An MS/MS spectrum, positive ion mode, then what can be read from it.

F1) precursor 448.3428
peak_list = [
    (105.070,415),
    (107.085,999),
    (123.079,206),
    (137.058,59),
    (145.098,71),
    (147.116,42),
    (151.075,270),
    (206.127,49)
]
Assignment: Best ion formula, uncertain: C27H46NO4+. Estimated probability 0.68. Observed at 15.9 min.
Peak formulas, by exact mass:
  151.075 C9H11O2+
  147.116 C11H15+
  137.058 C8H9O2+
  123.079 C8H11O+
  107.085 C8H11+
  105.070 C8H9+

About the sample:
Organism or sample type: Oldenlandia diffusa
Acquired on: 6545 Q-TOF LC/MS
Preparation in this study: 50% ethanol extract; LC-Q-TOF (Agilent 6545), positive ion mode, data-dependent acquisition.
This injection: material: herbal medicine (traditional Chinese medicine) extract; extract: 50% ethanol
Data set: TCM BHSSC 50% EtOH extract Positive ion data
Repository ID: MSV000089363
